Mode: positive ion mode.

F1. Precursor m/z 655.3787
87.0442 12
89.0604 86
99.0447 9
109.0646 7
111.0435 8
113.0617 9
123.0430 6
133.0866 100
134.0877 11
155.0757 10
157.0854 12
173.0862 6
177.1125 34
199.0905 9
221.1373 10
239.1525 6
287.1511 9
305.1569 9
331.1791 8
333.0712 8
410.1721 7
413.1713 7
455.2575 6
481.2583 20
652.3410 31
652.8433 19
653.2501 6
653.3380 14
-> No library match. No formula scored well. By mass alone: 99.0447 C5H7O2+, 89.0604 C4H9O2+, 87.0442 C4H7O2+. Elutes at 238 s.

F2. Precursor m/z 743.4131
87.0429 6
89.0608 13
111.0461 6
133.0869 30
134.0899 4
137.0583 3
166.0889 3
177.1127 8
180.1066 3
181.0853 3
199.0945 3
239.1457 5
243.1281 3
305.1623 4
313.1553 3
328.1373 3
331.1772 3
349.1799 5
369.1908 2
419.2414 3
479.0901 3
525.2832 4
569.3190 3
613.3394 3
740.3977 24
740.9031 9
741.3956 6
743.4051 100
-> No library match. No formula scored well. By mass alone: 133.0869 C6H13O3+, 89.0608 C4H9O2+. Elutes at 245 s.

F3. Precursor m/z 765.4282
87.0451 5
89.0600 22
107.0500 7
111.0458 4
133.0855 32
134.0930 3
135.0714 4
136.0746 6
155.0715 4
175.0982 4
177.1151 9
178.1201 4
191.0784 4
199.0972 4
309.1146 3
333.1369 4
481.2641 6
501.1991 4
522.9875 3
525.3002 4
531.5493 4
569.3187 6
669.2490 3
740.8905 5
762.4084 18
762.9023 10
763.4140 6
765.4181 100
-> Tentative composition C37H65O16+. Elutes at 247 s.
Assigned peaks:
- 87.0451: C4H7O2+
- 89.0600: C4H9O2+
- 107.0500: C7H7O+
- 133.0855: C6H13O3+
- 155.0715: C8H11O3+
- 175.0982: C8H15O4+
- 199.0972: C10H15O4+
- 309.1146: C19H17O4+
- 481.2641: C22H41O11+
- 569.3187: C26H49O13+ (loss of C11H16O3)

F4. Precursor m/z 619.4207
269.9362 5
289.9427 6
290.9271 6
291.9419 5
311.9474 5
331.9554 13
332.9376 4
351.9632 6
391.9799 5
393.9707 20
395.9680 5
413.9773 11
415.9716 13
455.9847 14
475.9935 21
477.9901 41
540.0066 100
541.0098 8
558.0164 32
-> Tentative composition C36H59O8+. This ion alone may not settle the call. Much of the strong signal is not assigned to this ion. Elutes at 372 s.

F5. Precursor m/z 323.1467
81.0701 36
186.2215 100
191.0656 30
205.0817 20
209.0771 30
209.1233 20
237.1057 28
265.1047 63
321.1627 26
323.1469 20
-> Tentative composition C15H24NaO6+. This spectrum alone may not be enough to confirm it. Much of the strong signal is not assigned to this ion. Elutes at 455 s.

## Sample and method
Organism or sample type: Rhinoceros unicornis
Mass spectrometer: maXis
Study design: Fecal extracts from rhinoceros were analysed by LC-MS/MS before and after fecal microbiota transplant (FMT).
Method: maXis C18 UHPLC positive
Material: feces
Extract: methanol
Title: SD Zoo - Rhino FMT - Maxis
